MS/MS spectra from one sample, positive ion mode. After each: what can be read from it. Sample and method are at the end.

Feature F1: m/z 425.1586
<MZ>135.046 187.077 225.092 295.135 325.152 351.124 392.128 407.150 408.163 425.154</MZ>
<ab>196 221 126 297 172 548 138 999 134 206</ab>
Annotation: Tentative composition C24H25O7+. Retention time: 3.6 min.
Assigned peaks: 135.046: C8H7O2+ | 187.077: C12H11O2+ | 225.092: C15H13O2+ | 295.135: C19H19O3+ | 351.124: C21H19O5+ loss of C3H6O2 | 407.150: C24H23O6+ loss of H2O

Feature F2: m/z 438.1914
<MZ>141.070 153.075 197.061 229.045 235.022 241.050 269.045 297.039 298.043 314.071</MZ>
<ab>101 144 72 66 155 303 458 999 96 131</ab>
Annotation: Tentative composition C25H28NO6+. Retention time: 3.2 min.
Assigned peaks: 141.070: C11H9+ | 153.075: C5H13O5+ | 197.061: C13H9O2+ | 235.022: C11H7O6+ | 241.050: C14H9O4+ | 269.045: C15H9O5+ | 297.039: C16H9O6+

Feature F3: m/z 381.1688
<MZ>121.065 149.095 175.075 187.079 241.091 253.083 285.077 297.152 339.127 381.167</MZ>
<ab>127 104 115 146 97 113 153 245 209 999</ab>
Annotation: Tentative composition C23H25O5+. This scan alone may not settle the call. Retention time: 3.6 min.
Assigned peaks: 121.065: C8H9O+ | 149.095: C10H13O+ | 175.075: C11H11O2+ | 253.083: C16H13O3+ | 285.077: C16H13O5+ loss of C7H12 | 297.152: C19H21O3+ loss of C4H4O2 | 339.127: C20H19O5+ loss of C3H6 | 381.167: C23H25O5+ (precursor)

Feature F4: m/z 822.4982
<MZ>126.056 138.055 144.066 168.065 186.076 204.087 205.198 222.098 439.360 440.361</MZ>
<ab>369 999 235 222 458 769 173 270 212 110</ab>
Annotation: Tentatively CC(=O)NC1C(OC2CCC3(C)C(CCC4(C)C3CC=C3C5CC(C)(C)CCC5(C(=O)O)CCC34C)C2(C)C)OC(COC2OC(CO)C(O)C(O)C2O)C(O)C1O or a related isomer (C44H71NO13, [M+H]+). Retention time: 2.9 min.
Structure candidates for C44H71NO13 [M+H]+, most likely first: CC(=O)NC1C(OC2CCC3(C)C(CCC4(C)C3CC=C3C5CC(C)(C)CCC5(C(=O)O)CCC34C)C2(C)C)OC(COC2OC(CO)C(O)C(O)C2O)C(O)C1O, p=0.18 | CC(=O)NC1C(OC2C(O)C(CO)OC(OC3CCC4(C)C(CCC5(C)C4CC=C4C6CC(C)(C)CCC6(C(=O)O)CCC45C)C3(C)C)C2O)OC(CO)C(O)C1O (in silico), p=0.05 | lotoidoside E, CC(=O)NC1C(OC2CCC3(C)C(CCC4(C)C3CC=C3C5CC(C)(C)CCC5(C(=O)O)CCC34C)C2(C)C)OC(CO)C(O)C1OC1OC(CO)C(O)C(O)C1O, p=0.04 | other, p=0.73
Assigned peaks: 126.056: C6H8NO2+ | 138.055: C7H8NO2+ | 144.066: C6H10NO3+ | 168.065: C8H10NO3+ | 186.076: C8H12NO4+ | 204.087: C8H14NO5+ | 222.098: C8H16NO6+ | 439.360: C30H47O2+

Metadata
Mass spectrometer: Maxis II HD Bruker q-TOF
Run details: run type: standard; material: (2R)-2-[(1E,3E)-penta-1,3-dienyl]-2,3-dihydro-1-benzofuran-5,7-diol
Dataset: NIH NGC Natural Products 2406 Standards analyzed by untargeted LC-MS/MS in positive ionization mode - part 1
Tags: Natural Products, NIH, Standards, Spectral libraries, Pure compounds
